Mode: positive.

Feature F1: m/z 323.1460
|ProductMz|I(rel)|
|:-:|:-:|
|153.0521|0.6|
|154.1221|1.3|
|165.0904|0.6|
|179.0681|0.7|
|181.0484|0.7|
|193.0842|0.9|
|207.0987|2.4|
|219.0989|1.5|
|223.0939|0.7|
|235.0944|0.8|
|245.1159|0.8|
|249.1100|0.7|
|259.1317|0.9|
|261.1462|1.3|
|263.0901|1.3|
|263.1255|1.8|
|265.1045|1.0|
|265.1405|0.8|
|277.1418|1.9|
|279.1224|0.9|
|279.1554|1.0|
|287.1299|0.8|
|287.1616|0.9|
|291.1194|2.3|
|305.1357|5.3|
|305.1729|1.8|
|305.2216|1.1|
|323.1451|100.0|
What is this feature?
Ion formula probably C15H24NaO6+. This scan alone may not settle the call. Estimated probability 0.86. Retention 289 s.
Fragment ions: 323.1451: C15H24NaO6+ precursor; 305.1357: C15H22NaO5+ (loss of H2O); 291.1194: C14H20NaO5+ (loss of CH4O); 279.1554: C14H24NaO4+ (loss of CO2); 265.1405: C13H22NaO4+ (loss of C2H2O2); 265.1045: C12H18NaO5+ (loss of C3H6O); 245.1159: C15H17O3+ (loss of H7NaO3); 223.0939: C10H16NaO4+; 219.0989: C11H16NaO3+; 207.0987: C10H16NaO3+; 193.0842: C11H13O3+; 181.0484: C9H9O4+; 179.0681: C8H12NaO3+; 165.0904: C10H13O2+; 153.0521: C6H10NaO3+

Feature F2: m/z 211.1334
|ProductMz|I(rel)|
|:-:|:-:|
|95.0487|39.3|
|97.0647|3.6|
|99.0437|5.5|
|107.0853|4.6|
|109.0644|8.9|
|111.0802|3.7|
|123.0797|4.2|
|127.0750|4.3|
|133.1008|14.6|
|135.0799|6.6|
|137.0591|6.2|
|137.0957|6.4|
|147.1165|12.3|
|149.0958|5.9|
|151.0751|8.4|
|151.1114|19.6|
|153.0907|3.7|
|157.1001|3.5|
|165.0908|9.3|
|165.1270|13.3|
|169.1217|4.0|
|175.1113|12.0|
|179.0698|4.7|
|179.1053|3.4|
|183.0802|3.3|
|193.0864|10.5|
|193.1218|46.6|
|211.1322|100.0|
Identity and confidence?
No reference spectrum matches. No confident formula. Neutral losses: H2O to 193.1218, CH2O2 to 165.1270, C2H4O2 to 151.1114, CH2O2 + H2O to 147.1165. Small ions: 169.1217 C10H17O2+, 165.1270 C11H17O+, 165.0908 C10H13O2+, 157.1001 C12H13+, 153.0907 C9H13O2+, 151.1114 C10H15O+, 151.0751 C9H11O2+, 149.0958 C10H13O+, 147.1165 C11H15+, 137.0957 C9H13O+, 135.0799 C9H11O+, 133.1008 C10H13+, 127.0750 C7H11O2+, 123.0797 C8H11O+, 111.0802 C7H11O+, 109.0644 C7H9O+, 107.0853 C8H11+, 99.0437 C5H7O2+, 97.0647 C6H9O+, 95.0487 C6H7O+. Retention 298 s.

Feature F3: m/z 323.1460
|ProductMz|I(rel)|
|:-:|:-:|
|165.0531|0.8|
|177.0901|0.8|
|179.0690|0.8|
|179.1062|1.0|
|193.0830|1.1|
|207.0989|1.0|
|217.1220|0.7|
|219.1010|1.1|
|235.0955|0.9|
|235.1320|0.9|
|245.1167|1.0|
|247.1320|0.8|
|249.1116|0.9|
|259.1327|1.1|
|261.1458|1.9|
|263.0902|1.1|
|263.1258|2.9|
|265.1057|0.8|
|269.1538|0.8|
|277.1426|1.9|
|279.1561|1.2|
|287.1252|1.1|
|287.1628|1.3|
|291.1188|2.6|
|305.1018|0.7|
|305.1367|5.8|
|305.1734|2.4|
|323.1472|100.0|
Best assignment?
Ion formula probably C15H24NaO6+. This scan alone may not settle the call. Estimated probability 0.83. Retention 299 s.
Fragment ions: 323.1472: C15H24NaO6+ precursor; 291.1188: C14H20NaO5+ (loss of CH4O); 279.1561: C14H24NaO4+ (loss of CO2); 263.1258: C15H19O4+ (loss of H5NaO2); 261.1458: C14H22NaO3+ (loss of CH2O3); 249.1116: C14H17O4+ (loss of CH7NaO2); 247.1320: C15H19O3+ (loss of H5NaO3); 245.1167: C15H17O3+ (loss of H7NaO3); 235.1320: C14H19O3+ (loss of CH5NaO3); 235.0955: C13H15O4+ (loss of C2H9NaO2); 219.1010: C13H15O3+; 217.1220: C14H17O2+; 207.0989: C10H16NaO3+; 193.0830: C9H14NaO3+; 179.1062: C11H15O2+; 179.0690: C10H11O3+; 177.0901: C11H13O2+; 165.0531: C9H9O3+

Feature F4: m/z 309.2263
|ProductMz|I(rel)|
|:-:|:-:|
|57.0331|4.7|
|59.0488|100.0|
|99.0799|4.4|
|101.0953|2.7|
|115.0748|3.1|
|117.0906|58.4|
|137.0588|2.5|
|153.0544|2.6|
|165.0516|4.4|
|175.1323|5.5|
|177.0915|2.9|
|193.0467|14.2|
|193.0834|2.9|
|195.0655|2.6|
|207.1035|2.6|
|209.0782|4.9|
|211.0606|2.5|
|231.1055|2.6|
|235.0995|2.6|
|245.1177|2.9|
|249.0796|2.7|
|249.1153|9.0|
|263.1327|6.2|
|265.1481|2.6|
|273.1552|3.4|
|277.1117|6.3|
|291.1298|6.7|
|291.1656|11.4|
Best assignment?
Likely formula C15H32O6 ([M+H]+, ion C15H33O6+). This scan alone may not settle the call. Estimated probability 0.88. Retention 301 s.
Possible structures for C15H32O6 [M+H]+ (probability): 0.30 PPG (5), CC(O)COC(C)COC(C)COC(C)COC(C)CO; 0.19 CC(O)COC(C)COCC(C)OCC(C)OCC(C)O; 0.51 none of these
Fragment ions: 175.1323: C9H19O3+; 117.0906: C6H13O2+; 99.0799: C6H11O+; 59.0488: C3H7O+; 57.0331: C3H5O+

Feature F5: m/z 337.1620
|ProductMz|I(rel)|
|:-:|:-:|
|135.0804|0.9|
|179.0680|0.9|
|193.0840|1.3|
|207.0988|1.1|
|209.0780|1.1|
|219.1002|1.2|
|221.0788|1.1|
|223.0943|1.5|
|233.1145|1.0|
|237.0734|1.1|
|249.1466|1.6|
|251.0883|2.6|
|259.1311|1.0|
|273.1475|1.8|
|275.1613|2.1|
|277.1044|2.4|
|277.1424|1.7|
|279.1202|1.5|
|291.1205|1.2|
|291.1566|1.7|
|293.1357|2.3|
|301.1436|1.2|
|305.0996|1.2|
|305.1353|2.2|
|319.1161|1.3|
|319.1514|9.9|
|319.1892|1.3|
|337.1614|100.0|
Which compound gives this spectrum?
Likely formula C16H26O6 ([M+Na]+, ion C16H26NaO6+). This scan alone may not settle the call. Estimated probability 0.81. Retention 303 s.
Fragment ions: 337.1614: C16H26NaO6+ precursor; 319.1514: C16H24NaO5+ (loss of H2O); 305.1353: C15H22NaO5+ (loss of CH4O); 293.1357: C14H22NaO5+ (loss of C2H4O); 279.1202: C13H20NaO5+ (loss of C3H6O); 277.1424: C16H21O4+ (loss of H5NaO2); 277.1044: C13H18NaO5+ (loss of C3H8O); 275.1613: C15H24NaO3+ (loss of CH2O3); 259.1311: C16H19O3+ (loss of H7NaO3); 251.0883: C11H16NaO5+ (loss of C5H10O); 249.1466: C15H21O3+ (loss of CH5NaO3); 237.0734: C10H14NaO5+; 233.1145: C12H18NaO3+; 219.1002: C13H15O3+; 209.0780: C9H14NaO4+; 207.0988: C10H16NaO3+; 179.0680: C8H12NaO3+; 135.0804: C9H11O+

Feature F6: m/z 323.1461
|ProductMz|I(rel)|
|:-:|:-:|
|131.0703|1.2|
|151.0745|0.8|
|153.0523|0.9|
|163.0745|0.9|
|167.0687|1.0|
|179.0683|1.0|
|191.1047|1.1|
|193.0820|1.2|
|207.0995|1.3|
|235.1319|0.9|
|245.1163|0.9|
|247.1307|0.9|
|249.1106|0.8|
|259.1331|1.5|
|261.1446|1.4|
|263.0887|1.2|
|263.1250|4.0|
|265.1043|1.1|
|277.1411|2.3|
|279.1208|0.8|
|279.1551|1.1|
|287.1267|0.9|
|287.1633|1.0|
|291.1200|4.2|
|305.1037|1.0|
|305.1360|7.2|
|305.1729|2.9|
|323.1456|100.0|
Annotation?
Ion formula probably C15H24NaO6+. This scan alone may not settle the call. Estimated probability 0.69. Retention 303 s.
Fragment ions: 323.1456: C15H24NaO6+ precursor; 291.1200: C14H20NaO5+ (loss of CH4O); 279.1551: C14H24NaO4+ (loss of CO2); 265.1043: C12H18NaO5+ (loss of C3H6O); 263.1250: C13H20NaO4+ (loss of C2H4O2); 263.0887: C12H16NaO5+ (loss of C3H8O); 261.1446: C14H22NaO3+ (loss of CH2O3); 249.1106: C14H17O4+ (loss of CH7NaO2); 245.1163: C15H17O3+ (loss of H7NaO3); 235.1319: C14H19O3+ (loss of CH5NaO3); 193.0820: C9H14NaO3+; 167.0687: C9H11O3+; 163.0745: C10H11O2+; 153.0523: C6H10NaO3+; 151.0745: C9H11O2+; 131.0703: C6H11O3+

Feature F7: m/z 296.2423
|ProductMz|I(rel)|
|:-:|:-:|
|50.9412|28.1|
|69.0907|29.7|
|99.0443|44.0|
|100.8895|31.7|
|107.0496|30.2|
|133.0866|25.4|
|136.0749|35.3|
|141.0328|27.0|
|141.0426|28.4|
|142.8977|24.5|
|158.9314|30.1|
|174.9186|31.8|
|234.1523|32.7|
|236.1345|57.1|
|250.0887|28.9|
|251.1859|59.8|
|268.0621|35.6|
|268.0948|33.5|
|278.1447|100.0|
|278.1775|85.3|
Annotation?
The ion is C14H34NO5+. This scan alone may not settle the call. Retention 307 s.

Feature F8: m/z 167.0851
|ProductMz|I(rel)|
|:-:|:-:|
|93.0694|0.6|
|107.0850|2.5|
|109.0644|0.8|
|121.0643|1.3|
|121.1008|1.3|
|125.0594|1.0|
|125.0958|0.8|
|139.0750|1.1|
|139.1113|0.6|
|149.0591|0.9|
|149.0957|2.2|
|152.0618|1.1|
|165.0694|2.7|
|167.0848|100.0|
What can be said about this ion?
Ion formula probably C13H11+. Possibly formed in the source. Retention 330 s.

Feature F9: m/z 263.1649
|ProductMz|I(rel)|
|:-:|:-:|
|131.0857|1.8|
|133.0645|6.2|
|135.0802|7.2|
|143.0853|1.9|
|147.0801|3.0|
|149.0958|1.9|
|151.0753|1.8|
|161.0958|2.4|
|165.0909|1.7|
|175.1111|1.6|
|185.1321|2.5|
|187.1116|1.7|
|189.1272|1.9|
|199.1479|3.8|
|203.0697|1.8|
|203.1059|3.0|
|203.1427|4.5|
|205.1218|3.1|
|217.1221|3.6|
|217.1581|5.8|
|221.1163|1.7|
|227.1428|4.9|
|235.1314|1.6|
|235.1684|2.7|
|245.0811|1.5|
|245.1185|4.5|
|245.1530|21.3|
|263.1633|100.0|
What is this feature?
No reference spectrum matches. No confident formula. Neutral losses: H2O to 245.1530, 2 H2O to 227.1428, CH2O2 to 217.1581, C2H4O2 to 203.1427. Small ions: 165.0909 C10H13O2+, 151.0753 C9H11O2+, 149.0958 C10H13O+, 143.0853 C11H11+, 135.0802 C9H11O+. Retention 340 s.

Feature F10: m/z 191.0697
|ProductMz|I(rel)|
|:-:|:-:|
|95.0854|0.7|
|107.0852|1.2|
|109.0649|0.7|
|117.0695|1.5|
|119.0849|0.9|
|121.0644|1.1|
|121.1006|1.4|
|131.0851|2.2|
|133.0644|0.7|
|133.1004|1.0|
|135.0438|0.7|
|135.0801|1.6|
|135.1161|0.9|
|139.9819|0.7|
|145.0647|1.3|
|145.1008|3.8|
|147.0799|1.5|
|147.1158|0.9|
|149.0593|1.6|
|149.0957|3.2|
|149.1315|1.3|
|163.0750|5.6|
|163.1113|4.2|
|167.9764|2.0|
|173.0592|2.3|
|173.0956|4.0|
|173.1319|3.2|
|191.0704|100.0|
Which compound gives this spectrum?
Ion formula probably C11H11O3+. Retention 342 s.

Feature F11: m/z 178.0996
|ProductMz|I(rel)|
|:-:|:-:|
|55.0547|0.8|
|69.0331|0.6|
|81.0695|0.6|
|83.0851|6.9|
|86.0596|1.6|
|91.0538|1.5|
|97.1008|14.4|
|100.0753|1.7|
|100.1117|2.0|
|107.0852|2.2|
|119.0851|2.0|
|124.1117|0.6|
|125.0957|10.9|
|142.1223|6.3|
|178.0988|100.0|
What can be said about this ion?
Tentatively 8-chlorooctanamide, NC(=O)CCCCCCCCl (C8H16ClNO, [M+H]+). Class: Fatty Acyls. Estimated probability 0.64. Retention 344 s.
Possible structures for C8H16ClNO [M+H]+ (probability): 0.64 8-chlorooctanamide, NC(=O)CCCCCCCCl; 0.36 none of these
Fragment ions: 178.0988: C8H17ClNO+ precursor; 142.1223: C8H16NO+ (loss of HCl); 100.1117: C6H14N+ (loss of C2H3ClO); 100.0753: C5H10NO+ (loss of C3H7Cl); 97.1008: C7H13+ (loss of CH4ClNO); 86.0596: C4H8NO+ (loss of C4H9Cl); 83.0851: C6H11+ (loss of C2H6ClNO); 81.0695: C6H9+ (loss of C2H8ClNO); 69.0331: C4H5O+; 55.0547: C4H7+

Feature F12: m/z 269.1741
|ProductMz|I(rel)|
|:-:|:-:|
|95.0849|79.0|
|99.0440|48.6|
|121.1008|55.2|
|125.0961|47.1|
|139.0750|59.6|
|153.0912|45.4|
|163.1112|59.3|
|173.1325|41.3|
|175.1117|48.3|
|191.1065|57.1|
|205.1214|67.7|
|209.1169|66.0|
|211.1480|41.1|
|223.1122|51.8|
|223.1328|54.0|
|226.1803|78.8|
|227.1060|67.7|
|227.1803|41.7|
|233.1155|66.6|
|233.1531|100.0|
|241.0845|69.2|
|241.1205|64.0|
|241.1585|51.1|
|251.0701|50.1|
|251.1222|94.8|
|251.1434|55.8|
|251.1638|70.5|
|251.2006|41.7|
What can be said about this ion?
Tentatively CC(C)C(=O)C1(C(C)CC(=O)O)CCC(C)C(=O)C1 (C15H24O4, [M+H]+). Class: Prenol lipids. Estimated probability 0.52. Retention 358 s.
Possible structures for C15H24O4 [M+H]+ (probability): 0.52 CC(C)C(=O)C1(C(C)CC(=O)O)CCC(C)C(=O)C1; 0.48 none of these
Fragment ions: 251.1638: C15H23O3+ (loss of H2O); 233.1531: C15H21O2+ (loss of 2 H2O); 223.1328: C13H19O3+ (loss of C2H6O); 209.1169: C12H17O3+ (loss of C3H8O); 205.1214: C13H17O2+ (loss of C2H8O2); 191.1065: C12H15O2+ (loss of C3H10O2); 175.1117: C12H15O+ (loss of C3H10O3); 173.1325: C13H17+ (loss of C2H8O4); 163.1112: C11H15O+; 153.0912: C9H13O2+; 139.0750: C8H11O2+; 125.0961: C8H13O+; 121.1008: C9H13+; 99.0440: C5H7O2+; 95.0849: C7H11+

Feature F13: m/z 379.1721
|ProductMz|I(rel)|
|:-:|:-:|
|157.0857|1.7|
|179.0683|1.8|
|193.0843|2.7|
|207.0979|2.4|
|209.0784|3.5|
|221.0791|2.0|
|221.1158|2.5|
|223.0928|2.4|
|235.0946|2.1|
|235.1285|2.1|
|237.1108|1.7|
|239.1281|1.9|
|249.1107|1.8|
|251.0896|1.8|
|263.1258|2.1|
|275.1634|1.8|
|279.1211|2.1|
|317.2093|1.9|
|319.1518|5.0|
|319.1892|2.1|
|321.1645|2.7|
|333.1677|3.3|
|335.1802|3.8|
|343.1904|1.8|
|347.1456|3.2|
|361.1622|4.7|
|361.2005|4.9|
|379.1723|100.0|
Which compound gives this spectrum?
Ion formula probably C18H28NaO7+. Estimated probability 0.59. Retention 373 s.
Fragment ions: 379.1723: C18H28NaO7+ precursor; 347.1456: C17H24NaO6+ (loss of CH4O); 319.1518: C18H23O5+ (loss of H5NaO2); 279.1211: C15H19O5+; 275.1634: C17H23O3+; 263.1258: C15H19O4+; 251.0896: C13H15O5+; 249.1107: C14H17O4+; 237.1108: C13H17O4+; 235.0946: C13H15O4+; 223.0928: C10H16NaO4+; 221.1158: C13H17O3+; 221.0791: C12H13O4+; 209.0784: C9H14NaO4+; 207.0979: C10H16NaO3+; 193.0843: C11H13O3+; 157.0857: C8H13O3+

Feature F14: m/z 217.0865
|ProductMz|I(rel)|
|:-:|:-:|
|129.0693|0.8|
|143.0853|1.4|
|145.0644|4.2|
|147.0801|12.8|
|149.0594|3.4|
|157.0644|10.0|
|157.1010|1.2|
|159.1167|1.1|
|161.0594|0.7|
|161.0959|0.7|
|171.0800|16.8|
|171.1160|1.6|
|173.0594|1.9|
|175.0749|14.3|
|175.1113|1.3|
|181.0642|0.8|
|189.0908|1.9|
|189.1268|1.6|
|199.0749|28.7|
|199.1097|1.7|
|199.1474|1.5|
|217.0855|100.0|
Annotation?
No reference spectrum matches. No confident formula. Neutral losses: H2O to 199.0749, C2H2O to 175.0749, CH2O2 to 171.0800, C2H4O2 to 157.0644. Small ions: 143.0853 C11H11+. Retention 376 s.

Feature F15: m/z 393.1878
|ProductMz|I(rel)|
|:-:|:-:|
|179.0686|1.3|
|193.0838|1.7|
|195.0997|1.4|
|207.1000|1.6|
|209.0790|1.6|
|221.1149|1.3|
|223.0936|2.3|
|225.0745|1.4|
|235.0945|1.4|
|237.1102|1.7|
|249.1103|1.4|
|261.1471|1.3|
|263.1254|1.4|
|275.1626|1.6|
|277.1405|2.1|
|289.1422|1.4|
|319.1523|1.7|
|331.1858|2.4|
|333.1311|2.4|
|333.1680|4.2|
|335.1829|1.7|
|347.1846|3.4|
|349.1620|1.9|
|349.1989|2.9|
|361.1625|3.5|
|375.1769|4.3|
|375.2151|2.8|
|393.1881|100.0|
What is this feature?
Ion formula probably C19H30NaO7+. Estimated probability 0.56. Retention 377 s.
Fragment ions: 393.1881: C19H30NaO7+ precursor; 375.1769: C19H28NaO6+ (loss of H2O); 333.1680: C19H25O5+ (loss of H5NaO2); 331.1858: C18H28NaO4+ (loss of CH2O3); 319.1523: C18H23O5+ (loss of CH7NaO2); 289.1422: C17H21O4+; 277.1405: C14H22NaO4+; 275.1626: C17H23O3+; 261.1471: C16H21O3+; 249.1103: C14H17O4+; 237.1102: C13H17O4+; 225.0745: C11H13O5+; 223.0936: C10H16NaO4+; 221.1149: C11H18NaO3+; 207.1000: C12H15O3+

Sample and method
Source given for the study: environmental samples
Instrument: LTQ Orbitrap Elite
Latitude and longitude as deposited: 32.63 N, 117.14 W
Method: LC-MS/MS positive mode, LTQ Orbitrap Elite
Setting: coastal air
Material: aerosol
Dataset: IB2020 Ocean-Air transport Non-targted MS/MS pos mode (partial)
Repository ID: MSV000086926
